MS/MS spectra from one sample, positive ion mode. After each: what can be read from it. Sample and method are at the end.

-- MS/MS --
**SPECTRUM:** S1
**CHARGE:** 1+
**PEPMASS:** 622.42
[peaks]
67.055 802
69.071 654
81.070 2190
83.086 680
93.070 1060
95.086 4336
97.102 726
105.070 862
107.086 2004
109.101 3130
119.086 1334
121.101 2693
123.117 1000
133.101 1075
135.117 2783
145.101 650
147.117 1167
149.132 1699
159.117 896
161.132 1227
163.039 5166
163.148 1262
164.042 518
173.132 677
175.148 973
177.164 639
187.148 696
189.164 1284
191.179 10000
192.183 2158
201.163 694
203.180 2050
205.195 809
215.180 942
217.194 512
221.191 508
Best ion formula, uncertain: C39H57O6+. The selected precursor is its M+1 isotope peak. It comes off at 7.1 min.

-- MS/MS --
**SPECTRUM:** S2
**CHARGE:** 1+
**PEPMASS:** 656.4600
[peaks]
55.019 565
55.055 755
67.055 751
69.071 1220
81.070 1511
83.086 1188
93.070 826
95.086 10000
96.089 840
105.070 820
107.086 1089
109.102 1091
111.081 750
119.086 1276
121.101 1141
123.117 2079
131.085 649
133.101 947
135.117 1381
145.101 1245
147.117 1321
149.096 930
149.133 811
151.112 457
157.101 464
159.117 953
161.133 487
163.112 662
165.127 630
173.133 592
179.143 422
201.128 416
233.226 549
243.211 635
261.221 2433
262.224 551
By mass alone: 173.133 C13H17+, 165.127 C11H17O+, 163.112 C11H15O+, 159.117 C12H15+, 149.133 C11H17+, 149.096 C10H13O+, 147.117 C11H15+, 145.101 C11H13+, 123.117 C9H15+, 119.086 C9H11+, 111.081 C7H11O+, 109.102 C8H13+, 107.086 C8H11+, 105.070 C8H9+, 95.086 C7H11+, 93.070 C7H9+, 83.086 C6H11+, 81.070 C6H9+. It comes off at 7.1 min.

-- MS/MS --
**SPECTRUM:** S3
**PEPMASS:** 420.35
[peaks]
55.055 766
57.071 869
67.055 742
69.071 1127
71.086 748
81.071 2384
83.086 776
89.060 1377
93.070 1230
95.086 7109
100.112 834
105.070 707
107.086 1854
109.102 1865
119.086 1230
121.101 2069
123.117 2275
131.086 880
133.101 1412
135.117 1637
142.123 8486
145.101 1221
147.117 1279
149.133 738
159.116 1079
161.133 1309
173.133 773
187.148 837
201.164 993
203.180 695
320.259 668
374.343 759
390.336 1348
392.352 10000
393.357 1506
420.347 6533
By mass alone: 173.133 C13H17+, 161.133 C12H17+, 149.133 C11H17+, 147.117 C11H15+, 145.101 C11H13+, 142.123 C8H16NO+, 131.086 C10H11+, 123.117 C9H15+, 119.086 C9H11+, 109.102 C8H13+, 107.086 C8H11+, 105.070 C8H9+, 100.112 C6H14N+, 95.086 C7H11+, 93.070 C7H9+, 89.060 C4H9O2+, 83.086 C6H11+, 71.086 C5H11+, 67.055 C5H7+. It comes off at 7.2 min.

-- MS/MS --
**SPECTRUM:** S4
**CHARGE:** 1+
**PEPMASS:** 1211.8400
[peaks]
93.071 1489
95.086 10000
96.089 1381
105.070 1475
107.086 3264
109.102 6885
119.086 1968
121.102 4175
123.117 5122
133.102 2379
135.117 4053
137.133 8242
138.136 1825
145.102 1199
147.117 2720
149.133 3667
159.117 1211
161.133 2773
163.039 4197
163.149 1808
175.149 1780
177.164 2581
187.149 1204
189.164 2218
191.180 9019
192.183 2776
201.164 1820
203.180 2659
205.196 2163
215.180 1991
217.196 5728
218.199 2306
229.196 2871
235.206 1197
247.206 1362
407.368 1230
By mass alone: 163.149 C12H19+, 161.133 C12H17+, 159.117 C12H15+, 149.133 C11H17+, 147.117 C11H15+, 145.102 C11H13+, 137.133 C10H17+, 123.117 C9H15+, 119.086 C9H11+, 109.102 C8H13+, 107.086 C8H11+, 105.070 C8H9+, 95.086 C7H11+, 93.071 C7H9+. It comes off at 7.3 min.

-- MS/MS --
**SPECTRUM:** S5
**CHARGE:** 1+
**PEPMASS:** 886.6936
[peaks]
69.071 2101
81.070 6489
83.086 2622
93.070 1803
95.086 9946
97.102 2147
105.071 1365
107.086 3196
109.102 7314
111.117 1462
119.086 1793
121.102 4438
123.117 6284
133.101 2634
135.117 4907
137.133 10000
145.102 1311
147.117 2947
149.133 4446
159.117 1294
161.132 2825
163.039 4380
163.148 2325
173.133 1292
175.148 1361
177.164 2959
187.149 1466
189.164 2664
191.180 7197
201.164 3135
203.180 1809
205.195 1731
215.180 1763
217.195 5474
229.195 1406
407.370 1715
By mass alone: 173.133 C13H17+, 163.148 C12H19+, 161.132 C12H17+, 159.117 C12H15+, 149.133 C11H17+, 147.117 C11H15+, 145.102 C11H13+, 137.133 C10H17+, 123.117 C9H15+, 119.086 C9H11+, 111.117 C8H15+, 109.102 C8H13+, 107.086 C8H11+, 105.071 C8H9+, 97.102 C7H13+, 95.086 C7H11+, 93.070 C7H9+, 83.086 C6H11+, 81.070 C6H9+. It comes off at 7.3 min.

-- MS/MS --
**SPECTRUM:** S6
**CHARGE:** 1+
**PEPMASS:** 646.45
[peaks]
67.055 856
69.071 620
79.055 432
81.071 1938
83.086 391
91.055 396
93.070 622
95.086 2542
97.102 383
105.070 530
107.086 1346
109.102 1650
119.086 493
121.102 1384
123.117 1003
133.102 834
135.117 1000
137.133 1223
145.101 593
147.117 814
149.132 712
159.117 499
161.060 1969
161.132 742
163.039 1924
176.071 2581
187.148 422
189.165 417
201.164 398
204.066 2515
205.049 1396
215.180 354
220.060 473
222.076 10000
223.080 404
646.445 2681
By mass alone: 161.132 C12H17+, 149.132 C11H17+, 147.117 C11H15+, 145.101 C11H13+, 137.133 C10H17+, 123.117 C9H15+, 109.102 C8H13+, 107.086 C8H11+, 105.070 C8H9+, 95.086 C7H11+, 93.070 C7H9+, 81.071 C6H9+. It comes off at 7.3 min.

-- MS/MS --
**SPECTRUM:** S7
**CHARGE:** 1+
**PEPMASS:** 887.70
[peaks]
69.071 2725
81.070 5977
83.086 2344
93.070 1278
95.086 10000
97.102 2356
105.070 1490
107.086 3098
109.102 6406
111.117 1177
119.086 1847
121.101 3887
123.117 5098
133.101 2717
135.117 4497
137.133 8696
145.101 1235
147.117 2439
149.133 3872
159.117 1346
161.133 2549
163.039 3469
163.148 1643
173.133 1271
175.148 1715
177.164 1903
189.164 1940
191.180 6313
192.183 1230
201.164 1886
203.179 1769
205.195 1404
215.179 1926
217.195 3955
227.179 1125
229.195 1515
By mass alone: 173.133 C13H17+, 163.148 C12H19+, 161.133 C12H17+, 159.117 C12H15+, 149.133 C11H17+, 147.117 C11H15+, 145.101 C11H13+, 137.133 C10H17+, 123.117 C9H15+, 119.086 C9H11+, 111.117 C8H15+, 109.102 C8H13+, 107.086 C8H11+, 105.070 C8H9+, 97.102 C7H13+, 95.086 C7H11+, 93.070 C7H9+, 81.070 C6H9+. It comes off at 7.3 min.

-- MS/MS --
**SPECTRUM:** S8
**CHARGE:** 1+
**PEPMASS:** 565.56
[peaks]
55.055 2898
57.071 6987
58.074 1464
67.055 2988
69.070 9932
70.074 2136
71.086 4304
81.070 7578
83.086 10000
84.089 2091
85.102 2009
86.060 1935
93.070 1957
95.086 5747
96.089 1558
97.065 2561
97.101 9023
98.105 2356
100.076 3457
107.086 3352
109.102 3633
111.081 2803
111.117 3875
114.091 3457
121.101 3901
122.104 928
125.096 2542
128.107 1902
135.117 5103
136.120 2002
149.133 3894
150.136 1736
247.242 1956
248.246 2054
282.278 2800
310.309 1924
By mass alone: 149.133 C11H17+, 128.107 C7H14NO+, 125.096 C8H13O+, 114.091 C6H12NO+, 111.117 C8H15+, 111.081 C7H11O+, 109.102 C8H13+, 107.086 C8H11+, 100.076 C5H10NO+, 97.101 C7H13+, 97.065 C6H9O+, 95.086 C7H11+, 93.070 C7H9+, 86.060 C4H8NO+, 85.102 C6H13+, 83.086 C6H11+, 81.070 C6H9+, 71.086 C5H11+, 69.070 C5H9+. It comes off at 7.3 min.

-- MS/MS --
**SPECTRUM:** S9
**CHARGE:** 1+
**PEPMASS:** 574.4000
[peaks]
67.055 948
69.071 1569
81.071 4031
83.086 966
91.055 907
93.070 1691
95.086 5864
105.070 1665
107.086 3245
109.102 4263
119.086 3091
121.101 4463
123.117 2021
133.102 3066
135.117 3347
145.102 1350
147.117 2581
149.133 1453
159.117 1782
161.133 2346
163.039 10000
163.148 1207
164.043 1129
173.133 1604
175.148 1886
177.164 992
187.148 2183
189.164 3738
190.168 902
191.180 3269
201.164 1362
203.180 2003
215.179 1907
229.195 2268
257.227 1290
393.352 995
By mass alone: 173.133 C13H17+, 163.148 C12H19+, 161.133 C12H17+, 159.117 C12H15+, 149.133 C11H17+, 147.117 C11H15+, 145.102 C11H13+, 123.117 C9H15+, 119.086 C9H11+, 109.102 C8H13+, 107.086 C8H11+, 105.070 C8H9+, 95.086 C7H11+, 93.070 C7H9+, 91.055 C7H7+, 81.071 C6H9+. It comes off at 7.6 min.

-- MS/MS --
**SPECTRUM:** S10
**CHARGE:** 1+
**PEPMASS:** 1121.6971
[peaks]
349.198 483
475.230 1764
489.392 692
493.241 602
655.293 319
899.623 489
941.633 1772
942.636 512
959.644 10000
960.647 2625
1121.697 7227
No annotation. It comes off at 7.6 min.

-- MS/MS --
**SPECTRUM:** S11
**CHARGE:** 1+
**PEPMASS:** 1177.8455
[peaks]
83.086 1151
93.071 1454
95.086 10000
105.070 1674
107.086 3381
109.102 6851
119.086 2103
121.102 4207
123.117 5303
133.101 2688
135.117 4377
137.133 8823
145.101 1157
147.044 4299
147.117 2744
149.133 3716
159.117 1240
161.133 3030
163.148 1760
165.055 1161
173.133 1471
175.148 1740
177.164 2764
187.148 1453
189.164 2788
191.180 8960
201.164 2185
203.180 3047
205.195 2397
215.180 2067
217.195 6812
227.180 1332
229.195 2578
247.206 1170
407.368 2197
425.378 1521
By mass alone: 173.133 C13H17+, 163.148 C12H19+, 161.133 C12H17+, 159.117 C12H15+, 149.133 C11H17+, 147.117 C11H15+, 145.101 C11H13+, 137.133 C10H17+, 123.117 C9H15+, 119.086 C9H11+, 109.102 C8H13+, 107.086 C8H11+, 105.070 C8H9+, 95.086 C7H11+, 93.071 C7H9+, 83.086 C6H11+. It comes off at 7.7 min.

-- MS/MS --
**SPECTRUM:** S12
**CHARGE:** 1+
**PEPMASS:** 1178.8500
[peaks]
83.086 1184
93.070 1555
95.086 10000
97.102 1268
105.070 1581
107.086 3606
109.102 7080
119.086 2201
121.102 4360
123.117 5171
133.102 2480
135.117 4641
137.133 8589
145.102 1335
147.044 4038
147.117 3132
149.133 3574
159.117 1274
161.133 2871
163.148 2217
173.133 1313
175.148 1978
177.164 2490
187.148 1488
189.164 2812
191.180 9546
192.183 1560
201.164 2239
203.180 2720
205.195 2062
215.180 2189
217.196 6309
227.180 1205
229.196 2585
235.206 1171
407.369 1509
By mass alone: 173.133 C13H17+, 163.148 C12H19+, 161.133 C12H17+, 159.117 C12H15+, 149.133 C11H17+, 147.117 C11H15+, 145.102 C11H13+, 137.133 C10H17+, 123.117 C9H15+, 119.086 C9H11+, 109.102 C8H13+, 107.086 C8H11+, 105.070 C8H9+, 97.102 C7H13+, 95.086 C7H11+, 93.070 C7H9+. It comes off at 7.7 min.

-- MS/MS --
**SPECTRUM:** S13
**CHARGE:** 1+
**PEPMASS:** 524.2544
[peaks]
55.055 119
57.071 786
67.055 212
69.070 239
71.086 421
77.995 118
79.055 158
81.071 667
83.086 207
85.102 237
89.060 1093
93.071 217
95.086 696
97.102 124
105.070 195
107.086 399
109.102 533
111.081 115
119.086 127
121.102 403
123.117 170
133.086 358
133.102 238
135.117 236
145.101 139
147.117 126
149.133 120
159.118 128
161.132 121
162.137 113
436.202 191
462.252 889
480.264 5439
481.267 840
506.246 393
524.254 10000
By mass alone: 109.102 C8H13+, 107.086 C8H11+, 95.086 C7H11+, 89.060 C4H9O2+, 81.071 C6H9+, 71.086 C5H11+. Often a marker: 89.060 (polyethylene glycol unit); isomers are possible. It comes off at 7.8 min.

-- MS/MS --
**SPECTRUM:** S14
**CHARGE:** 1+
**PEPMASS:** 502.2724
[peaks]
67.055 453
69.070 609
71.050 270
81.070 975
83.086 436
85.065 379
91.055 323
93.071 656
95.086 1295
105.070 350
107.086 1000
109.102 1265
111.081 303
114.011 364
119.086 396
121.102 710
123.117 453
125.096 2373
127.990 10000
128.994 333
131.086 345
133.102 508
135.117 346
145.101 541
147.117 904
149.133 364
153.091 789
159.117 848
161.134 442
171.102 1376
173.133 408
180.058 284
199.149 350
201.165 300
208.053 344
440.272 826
By mass alone: 171.102 C9H15O3+, 159.117 C12H15+, 153.091 C9H13O2+, 147.117 C11H15+, 145.101 C11H13+, 125.096 C8H13O+, 109.102 C8H13+, 107.086 C8H11+, 95.086 C7H11+, 93.071 C7H9+, 81.070 C6H9+, 69.070 C5H9+. It comes off at 7.8 min.

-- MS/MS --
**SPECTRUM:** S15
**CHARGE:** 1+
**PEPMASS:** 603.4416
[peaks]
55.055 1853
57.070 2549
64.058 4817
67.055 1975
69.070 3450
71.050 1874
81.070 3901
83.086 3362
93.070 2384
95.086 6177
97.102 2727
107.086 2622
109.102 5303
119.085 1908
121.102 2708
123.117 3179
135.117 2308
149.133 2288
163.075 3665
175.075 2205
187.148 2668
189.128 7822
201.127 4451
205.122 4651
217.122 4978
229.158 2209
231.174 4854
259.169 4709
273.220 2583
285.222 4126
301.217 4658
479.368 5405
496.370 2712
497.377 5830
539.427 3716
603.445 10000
By mass alone: 149.133 C11H17+, 123.117 C9H15+, 119.085 C9H11+, 109.102 C8H13+, 107.086 C8H11+, 97.102 C7H13+, 95.086 C7H11+, 93.070 C7H9+, 83.086 C6H11+, 81.070 C6H9+, 71.050 C4H7O+, 69.070 C5H9+, 67.055 C5H7+, 57.070 C4H9+. It comes off at 7.9 min.

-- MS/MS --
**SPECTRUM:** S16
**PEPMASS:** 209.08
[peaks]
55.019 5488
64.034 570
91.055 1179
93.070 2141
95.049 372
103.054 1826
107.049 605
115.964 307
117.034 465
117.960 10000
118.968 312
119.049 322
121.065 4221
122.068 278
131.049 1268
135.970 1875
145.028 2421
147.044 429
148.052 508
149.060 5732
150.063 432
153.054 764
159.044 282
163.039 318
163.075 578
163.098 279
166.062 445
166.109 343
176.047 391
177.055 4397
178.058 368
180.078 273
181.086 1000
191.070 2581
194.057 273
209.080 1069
By mass alone: 121.065 C8H9O+, 107.049 C7H7O+, 103.054 C8H7+, 93.070 C7H9+, 91.055 C7H7+. It comes off at 7.9 min.

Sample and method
Species: Euphorbiaceae
Instrument: Q-Exactive Plus
Preparation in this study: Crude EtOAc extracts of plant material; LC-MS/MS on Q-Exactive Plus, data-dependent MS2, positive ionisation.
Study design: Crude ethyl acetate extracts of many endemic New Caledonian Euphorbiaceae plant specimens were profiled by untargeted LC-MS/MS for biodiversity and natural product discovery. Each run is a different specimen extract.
Method: Q-Exactive Plus, ddMS2, positive mode
Extract: ethyl acetate
Setting: New Caledonia
Material: plant crude extract
Dataset: New Caledonian Euphorbiaceae part2
MassIVE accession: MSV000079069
